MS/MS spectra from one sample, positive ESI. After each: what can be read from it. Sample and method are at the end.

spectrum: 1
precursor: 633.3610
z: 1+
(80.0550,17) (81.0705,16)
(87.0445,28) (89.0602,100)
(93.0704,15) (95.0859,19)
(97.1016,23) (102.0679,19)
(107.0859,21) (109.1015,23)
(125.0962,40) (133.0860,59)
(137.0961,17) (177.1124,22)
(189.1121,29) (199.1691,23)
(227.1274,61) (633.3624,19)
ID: Fragments with one fitting formula: 109.1015 C8H13+, 107.0859 C8H11+, 97.1016 C7H13+, 95.0859 C7H11+, 93.0704 C7H9+, 89.0602 C4H9O2+, 87.0445 C4H7O2+, 81.0705 C6H9+. Often a marker: 89.0602 (polyethylene glycol unit); isomers are possible. Tentative formulas, best first: C35H53O10+ 0.17; C33H54NaO10+ 0.11. Elutes at 4.9 min.

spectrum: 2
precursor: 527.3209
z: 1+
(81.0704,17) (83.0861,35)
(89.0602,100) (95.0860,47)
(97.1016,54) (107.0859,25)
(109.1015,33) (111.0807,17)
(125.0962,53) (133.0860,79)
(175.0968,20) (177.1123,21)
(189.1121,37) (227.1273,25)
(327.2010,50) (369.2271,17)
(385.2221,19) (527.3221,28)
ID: Ion formula probably C28H47O9+. (p = 0.69). Elutes at 4.9 min.
Peaks:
- 527.3221 = precursor
- 385.2221 = C20H33O7+
- 369.2271 = C20H33O6+
- 327.2010 = C14H31O8+
- 227.1273 = C12H19O4+
- 189.1121 = C9H17O4+
- 177.1123 = C8H17O4+
- 175.0968 = C8H15O4+
- 125.0962 = C8H13O+
- 111.0807 = C7H11O+
- 109.1015 = C8H13+
- 107.0859 = C8H11+
- 97.1016 = C7H13+
- 95.0860 = C7H11+
- 89.0602 = C4H9O2+
- 83.0861 = C6H11+
- 81.0704 = C6H9+

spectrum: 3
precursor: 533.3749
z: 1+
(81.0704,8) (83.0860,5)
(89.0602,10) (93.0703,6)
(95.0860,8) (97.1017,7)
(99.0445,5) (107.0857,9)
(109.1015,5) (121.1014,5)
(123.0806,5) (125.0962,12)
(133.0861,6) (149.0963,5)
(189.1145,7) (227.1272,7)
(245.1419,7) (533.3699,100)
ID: Fragments with one fitting formula: 121.1014 C9H13+, 109.1015 C8H13+, 107.0857 C8H11+, 99.0445 C5H7O2+, 97.1017 C7H13+, 95.0860 C7H11+, 93.0703 C7H9+, 89.0602 C4H9O2+, 83.0860 C6H11+, 81.0704 C6H9+. Often a marker: 89.0602 (polyethylene glycol unit); isomers are possible. Elutes at 4.9 min.

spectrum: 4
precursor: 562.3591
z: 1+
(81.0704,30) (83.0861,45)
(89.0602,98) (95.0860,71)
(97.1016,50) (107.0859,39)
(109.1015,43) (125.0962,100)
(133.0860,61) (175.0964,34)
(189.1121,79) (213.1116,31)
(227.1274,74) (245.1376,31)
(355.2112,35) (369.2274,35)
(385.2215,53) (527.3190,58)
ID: Tentative formulas, best first: C28H52NO10+ 0.72. Assuming C28H52NO10+: assigned ions: 385.2215 C20H33O7+, 369.2274 C20H33O6+, 355.2112 C19H31O6+, 245.1376 C12H21O5+, 227.1274 C12H19O4+, 213.1116 C11H17O4+, 189.1121 C9H17O4+, 175.0964 C8H15O4+, 125.0962 C8H13O+, 109.1015 C8H13+, 107.0859 C8H11+, 97.1016 C7H13+, 95.0860 C7H11+, 89.0602 C4H9O2+, 83.0861 C6H11+, 81.0704 C6H9+. Elutes at 5.0 min.

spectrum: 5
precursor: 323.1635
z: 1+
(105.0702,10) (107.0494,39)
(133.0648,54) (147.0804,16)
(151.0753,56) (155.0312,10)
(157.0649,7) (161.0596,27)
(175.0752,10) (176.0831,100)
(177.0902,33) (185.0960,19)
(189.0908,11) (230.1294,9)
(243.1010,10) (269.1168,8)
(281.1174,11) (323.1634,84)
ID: Mass differences fit C3H6 to 281.1174. Tentative formulas, best first: C21H23O3+ 0.90. Assuming C21H23O3+: fragments: 281.1174 C18H17O3+, 269.1168 C17H17O3+, 243.1010 C15H15O3+, 189.0908 C12H13O2+, 185.0960 C13H13O+, 175.0752 C11H11O2+, 161.0596 C10H9O2+, 157.0649 C11H9O+, 151.0753 C9H11O2+, 147.0804 C10H11O+, 133.0648 C9H9O+, 107.0494 C7H7O+, 105.0702 C8H9+. Elutes at 5.0 min.

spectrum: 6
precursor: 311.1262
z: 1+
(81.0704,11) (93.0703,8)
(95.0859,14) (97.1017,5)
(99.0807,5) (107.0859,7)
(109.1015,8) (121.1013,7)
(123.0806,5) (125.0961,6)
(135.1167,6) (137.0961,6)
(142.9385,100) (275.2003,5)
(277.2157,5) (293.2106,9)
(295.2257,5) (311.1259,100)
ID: Fragments with one fitting formula: 135.1167 C10H15+, 121.1013 C9H13+, 109.1015 C8H13+, 107.0859 C8H11+, 97.1017 C7H13+, 95.0859 C7H11+, 93.0703 C7H9+, 81.0704 C6H9+. Elutes at 5.0 min.

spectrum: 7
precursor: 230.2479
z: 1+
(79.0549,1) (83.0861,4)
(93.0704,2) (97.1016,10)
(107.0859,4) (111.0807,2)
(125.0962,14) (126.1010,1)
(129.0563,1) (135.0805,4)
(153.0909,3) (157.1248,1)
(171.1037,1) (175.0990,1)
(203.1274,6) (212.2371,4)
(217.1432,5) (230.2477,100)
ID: Ion formula C14H32NO+; adduct and structure open. Elutes at 5.0 min.

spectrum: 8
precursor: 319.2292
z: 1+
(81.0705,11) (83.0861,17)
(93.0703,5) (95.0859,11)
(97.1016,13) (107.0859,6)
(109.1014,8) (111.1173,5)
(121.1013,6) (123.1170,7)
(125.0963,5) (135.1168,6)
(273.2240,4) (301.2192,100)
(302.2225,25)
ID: Mass differences fit H2O to 301.2192. Tentative formulas, best first: C17H35O3S+ 0.84. The first would be C17H34O3S as [M+H]+. Assuming C17H35O3S+: peaks explained: 301.2192 C17H33O2S+, 273.2240 C16H33OS+, 135.1168 C10H15+, 125.0963 C8H13O+, 123.1170 C9H15+, 121.1013 C9H13+, 111.1173 C8H15+, 109.1014 C8H13+, 107.0859 C8H11+, 97.1016 C7H13+, 95.0859 C7H11+, 93.0703 C7H9+, 83.0861 C6H11+, 81.0705 C6H9+. Elutes at 5.0 min.

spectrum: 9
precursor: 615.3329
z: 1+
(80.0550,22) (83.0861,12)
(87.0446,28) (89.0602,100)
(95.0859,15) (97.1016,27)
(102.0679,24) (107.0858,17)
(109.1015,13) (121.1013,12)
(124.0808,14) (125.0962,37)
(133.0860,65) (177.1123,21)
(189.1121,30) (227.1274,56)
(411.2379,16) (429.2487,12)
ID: Fragments with one fitting formula: 121.1013 C9H13+, 109.1015 C8H13+, 107.0858 C8H11+, 97.1016 C7H13+, 95.0859 C7H11+, 89.0602 C4H9O2+, 87.0446 C4H7O2+, 83.0861 C6H11+. Often a marker: 89.0602 (polyethylene glycol unit); isomers are possible. Tentative formulas, best first: C29H52NaO12+ 0.13. Elutes at 5.0 min.

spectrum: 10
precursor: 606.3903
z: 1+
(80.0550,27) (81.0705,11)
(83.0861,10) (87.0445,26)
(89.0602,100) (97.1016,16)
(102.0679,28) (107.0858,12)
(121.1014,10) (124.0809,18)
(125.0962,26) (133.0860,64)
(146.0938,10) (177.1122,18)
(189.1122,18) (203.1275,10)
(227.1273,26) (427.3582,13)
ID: Fragments with one fitting formula: 121.1014 C9H13+, 107.0858 C8H11+, 97.1016 C7H13+, 89.0602 C4H9O2+, 87.0445 C4H7O2+, 83.0861 C6H11+, 81.0705 C6H9+. Often a marker: 89.0602 (polyethylene glycol unit); isomers are possible. Elutes at 5.0 min.

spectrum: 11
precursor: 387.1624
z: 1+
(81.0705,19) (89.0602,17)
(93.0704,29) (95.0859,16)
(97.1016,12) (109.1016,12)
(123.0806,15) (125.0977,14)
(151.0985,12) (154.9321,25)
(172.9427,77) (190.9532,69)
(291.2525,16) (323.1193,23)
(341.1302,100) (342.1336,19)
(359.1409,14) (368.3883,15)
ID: Fragments with one fitting formula: 109.1016 C8H13+, 97.1016 C7H13+, 95.0859 C7H11+, 93.0704 C7H9+, 89.0602 C4H9O2+, 81.0705 C6H9+. Often a marker: 89.0602 (polyethylene glycol unit); isomers are possible. Elutes at 5.0 min.

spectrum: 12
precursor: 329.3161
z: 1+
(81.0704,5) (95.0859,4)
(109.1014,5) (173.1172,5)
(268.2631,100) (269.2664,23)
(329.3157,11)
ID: Likely N,N-dimethyl-3-(tetradecanoylamino)propan-1-amine oxide, CCCCCCCCCCCCCC(=O)NCCC[N+](C)(C)[O-] or a close isomer (C19H40N2O2, [M+H]+). Class: Fatty Acyls. (p = 0.71). Elutes at 5.0 min.
Peaks:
- 329.3157 = precursor
- 268.2631 = C17H34NO+ (C2H7NO lost)
- 109.1014 = C8H13+
- 95.0859 = C7H11+
- 81.0704 = C6H9+
Ranked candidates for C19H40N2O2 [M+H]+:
- N,N-dimethyl-3-(tetradecanoylamino)propan-1-amine oxide, CCCCCCCCCCCCCC(=O)NCCC[N+](C)(C)[O-] 0.71
- not listed 0.29

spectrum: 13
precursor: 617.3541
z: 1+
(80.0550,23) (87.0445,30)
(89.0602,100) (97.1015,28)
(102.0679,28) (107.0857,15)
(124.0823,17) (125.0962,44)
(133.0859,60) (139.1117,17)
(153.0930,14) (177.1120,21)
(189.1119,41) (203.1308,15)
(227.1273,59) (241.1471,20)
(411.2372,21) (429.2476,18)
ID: Ion formula probably C31H53O12+. This ion alone may not settle the call. (p = 0.81). Elutes at 5.0 min.
Peaks:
- 429.2476 = C22H37O8+
- 411.2372 = C22H35O7+
- 227.1273 = C12H19O4+
- 189.1119 = C9H17O4+
- 177.1120 = C8H17O4+
- 139.1117 = C9H15O+
- 125.0962 = C8H13O+
- 107.0857 = C8H11+
- 97.1015 = C7H13+
- 89.0602 = C4H9O2+
- 87.0445 = C4H7O2+

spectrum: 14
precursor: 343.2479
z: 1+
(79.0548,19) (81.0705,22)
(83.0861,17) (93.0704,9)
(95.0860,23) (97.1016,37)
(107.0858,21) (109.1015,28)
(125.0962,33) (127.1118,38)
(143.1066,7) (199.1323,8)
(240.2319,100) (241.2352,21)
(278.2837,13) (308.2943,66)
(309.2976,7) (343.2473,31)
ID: Ion formula C19H35O5+; adduct and structure open. This scan alone may not settle the call. (p = 0.94). Elutes at 5.0 min.
Peaks:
- 343.2473 = precursor
- 199.1323 = C11H19O3+
- 143.1066 = C8H15O2+
- 127.1118 = C8H15O+
- 125.0962 = C8H13O+
- 109.1015 = C8H13+
- 107.0858 = C8H11+
- 97.1016 = C7H13+
- 95.0860 = C7H11+
- 93.0704 = C7H9+
- 83.0861 = C6H11+
- 81.0705 = C6H9+
- 79.0548 = C6H7+

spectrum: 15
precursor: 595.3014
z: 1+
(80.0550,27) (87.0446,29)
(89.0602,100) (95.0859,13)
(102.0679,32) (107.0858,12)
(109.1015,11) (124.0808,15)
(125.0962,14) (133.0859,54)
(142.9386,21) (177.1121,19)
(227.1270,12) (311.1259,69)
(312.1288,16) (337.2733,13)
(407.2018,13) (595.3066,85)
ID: Fragments with one fitting formula: 109.1015 C8H13+, 107.0858 C8H11+, 95.0859 C7H11+, 89.0602 C4H9O2+, 87.0446 C4H7O2+. Often a marker: 89.0602 (polyethylene glycol unit); isomers are possible. Elutes at 5.0 min.

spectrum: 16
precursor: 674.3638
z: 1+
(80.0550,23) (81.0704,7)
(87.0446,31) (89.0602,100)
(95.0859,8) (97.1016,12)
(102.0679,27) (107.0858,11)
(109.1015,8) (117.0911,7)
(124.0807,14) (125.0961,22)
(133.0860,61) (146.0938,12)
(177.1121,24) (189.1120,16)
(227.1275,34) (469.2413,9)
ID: Fragments with one fitting formula: 109.1015 C8H13+, 107.0858 C8H11+, 97.1016 C7H13+, 95.0859 C7H11+, 89.0602 C4H9O2+, 87.0446 C4H7O2+, 81.0704 C6H9+. Often a marker: 89.0602 (polyethylene glycol unit); isomers are possible. Elutes at 5.0 min.

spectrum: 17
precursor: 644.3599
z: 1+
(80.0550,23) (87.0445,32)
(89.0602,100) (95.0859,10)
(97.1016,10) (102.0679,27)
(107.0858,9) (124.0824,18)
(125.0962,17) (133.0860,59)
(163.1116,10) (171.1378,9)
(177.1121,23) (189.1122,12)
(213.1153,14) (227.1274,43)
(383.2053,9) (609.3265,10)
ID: Fragments with one fitting formula: 107.0858 C8H11+, 97.1016 C7H13+, 95.0859 C7H11+, 89.0602 C4H9O2+, 87.0445 C4H7O2+. Often a marker: 89.0602 (polyethylene glycol unit); isomers are possible. Elutes at 5.0 min.

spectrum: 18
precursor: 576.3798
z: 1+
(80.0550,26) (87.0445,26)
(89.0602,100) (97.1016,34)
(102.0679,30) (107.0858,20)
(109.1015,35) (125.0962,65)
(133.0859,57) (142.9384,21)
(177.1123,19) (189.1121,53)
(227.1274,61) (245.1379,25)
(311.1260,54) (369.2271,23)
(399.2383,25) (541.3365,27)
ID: Fragments with one fitting formula: 109.1015 C8H13+, 107.0858 C8H11+, 97.1016 C7H13+, 89.0602 C4H9O2+, 87.0445 C4H7O2+. Often a marker: 89.0602 (polyethylene glycol unit); isomers are possible. Elutes at 5.0 min.

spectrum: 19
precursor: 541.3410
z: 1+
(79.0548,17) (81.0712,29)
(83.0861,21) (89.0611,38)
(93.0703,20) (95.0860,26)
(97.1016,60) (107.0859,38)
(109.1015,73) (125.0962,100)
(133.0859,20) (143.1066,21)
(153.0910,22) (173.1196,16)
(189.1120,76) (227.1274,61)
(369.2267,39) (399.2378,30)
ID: Fragments with one fitting formula: 109.1015 C8H13+, 107.0859 C8H11+, 97.1016 C7H13+, 95.0860 C7H11+, 93.0703 C7H9+, 83.0861 C6H11+, 79.0548 C6H7+. Elutes at 5.0 min.

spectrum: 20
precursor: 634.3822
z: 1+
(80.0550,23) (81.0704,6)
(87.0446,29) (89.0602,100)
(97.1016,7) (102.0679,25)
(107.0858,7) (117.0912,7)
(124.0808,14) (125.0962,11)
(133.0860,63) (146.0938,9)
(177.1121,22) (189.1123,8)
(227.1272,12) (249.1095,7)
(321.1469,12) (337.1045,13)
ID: Ion formula probably C31H56NO12+. Elutes at 5.0 min.
Peaks:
- 227.1272 = C12H19O4+
- 189.1123 = C9H17O4+
- 177.1121 = C8H17O4+
- 125.0962 = C8H13O+
- 117.0912 = C6H13O2+
- 107.0858 = C8H11+
- 97.1016 = C7H13+
- 89.0602 = C4H9O2+
- 87.0446 = C4H7O2+
- 81.0704 = C6H9+

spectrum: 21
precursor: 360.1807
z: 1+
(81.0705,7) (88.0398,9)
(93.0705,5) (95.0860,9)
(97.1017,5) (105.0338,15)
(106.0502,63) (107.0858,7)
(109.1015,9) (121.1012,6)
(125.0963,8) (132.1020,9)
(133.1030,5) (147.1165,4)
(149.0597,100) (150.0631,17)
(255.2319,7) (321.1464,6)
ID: Ion formula probably C20H26NO5+. This scan alone may not settle the call. (p = 0.67). Elutes at 5.0 min.
Peaks:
- 149.0597 = C9H9O2+
- 147.1165 = C11H15+
- 125.0963 = C8H13O+
- 121.1012 = C9H13+
- 109.1015 = C8H13+
- 107.0858 = C8H11+
- 105.0338 = C7H5O+
- 97.1017 = C7H13+
- 95.0860 = C7H11+
- 93.0705 = C7H9+
- 81.0705 = C6H9+

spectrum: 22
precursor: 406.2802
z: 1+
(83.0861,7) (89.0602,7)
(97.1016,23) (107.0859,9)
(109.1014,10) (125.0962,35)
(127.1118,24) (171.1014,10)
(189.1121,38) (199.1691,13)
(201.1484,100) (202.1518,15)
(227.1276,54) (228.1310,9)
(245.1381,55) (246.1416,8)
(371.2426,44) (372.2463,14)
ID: Ion formula probably C20H40NO7+. Elutes at 5.0 min.
Peaks:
- 371.2426 = C20H35O6+ (H2O + NH3 lost)
- 245.1381 = C12H21O5+
- 201.1484 = C11H21O3+
- 199.1691 = C12H23O2+
- 189.1121 = C9H17O4+
- 171.1014 = C9H15O3+
- 127.1118 = C8H15O+
- 125.0962 = C8H13O+
- 109.1014 = C8H13+
- 107.0859 = C8H11+
- 97.1016 = C7H13+
- 89.0602 = C4H9O2+
- 83.0861 = C6H11+

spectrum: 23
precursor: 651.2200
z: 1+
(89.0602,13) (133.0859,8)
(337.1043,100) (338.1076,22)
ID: Ion formula probably C36H36NaO10+. (p = 0.83). Elutes at 5.1 min.
Peaks:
- 337.1043 = C18H18NaO5+

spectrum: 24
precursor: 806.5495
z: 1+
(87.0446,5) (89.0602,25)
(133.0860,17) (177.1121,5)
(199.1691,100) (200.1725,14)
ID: Likely CCCCCCCCCC(=O)OCCOCCOCCOCCOCCOCCOCCOCCOCCOCCOCCOCCOCCOCCO (C38H76O16, [M+NH4]+). Class: Fatty Acyls. (p = 0.73). Elutes at 5.1 min.
Peaks:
- 199.1691 = C12H23O2+ (*CCOC(=O)CCCCCCCCC)
- 177.1121 = C8H17O4+ (*CCOCCOCCOCCO)
- 89.0602 = C4H9O2+ (*CCOCCO)
- 87.0446 = C4H7O2+
Ranked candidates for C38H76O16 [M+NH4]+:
- CCCCCCCCCC(=O)OCCOCCOCCOCCOCCOCCOCCOCCOCCOCCOCCOCCOCCOCCO 0.73
- not listed 0.27

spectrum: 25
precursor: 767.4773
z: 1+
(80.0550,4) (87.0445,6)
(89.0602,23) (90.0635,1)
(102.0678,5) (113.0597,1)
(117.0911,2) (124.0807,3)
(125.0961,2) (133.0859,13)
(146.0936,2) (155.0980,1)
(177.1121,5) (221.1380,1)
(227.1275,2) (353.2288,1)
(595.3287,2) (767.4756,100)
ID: Tentatively CCCCCCCCCC(=O)OCCOCCOCCOCCOCCOCCOCCOCCOCCOCCOCCOCCOCCO (C36H72O15, [M+Na]+). Class: Fatty Acyls. This ion alone may not settle the call. (p = 0.68). Elutes at 5.1 min.
Peaks:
- 767.4756 = precursor
- 595.3287 = C26H52NaO13+
- 227.1275 = C12H19O4+
- 221.1380 = C10H21O5+
- 177.1121 = C8H17O4+
- 125.0961 = C8H13O+
- 117.0911 = C6H13O2+
- 113.0597 = C6H9O2+
- 89.0602 = C4H9O2+
- 87.0445 = C4H7O2+

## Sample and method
Listed for the study as a whole: Homo sapiens, environmental samples
Acquired on: Orbitrap (Q-Exactive)
Study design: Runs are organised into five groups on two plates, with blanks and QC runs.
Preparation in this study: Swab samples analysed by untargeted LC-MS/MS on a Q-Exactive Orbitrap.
Material: swab
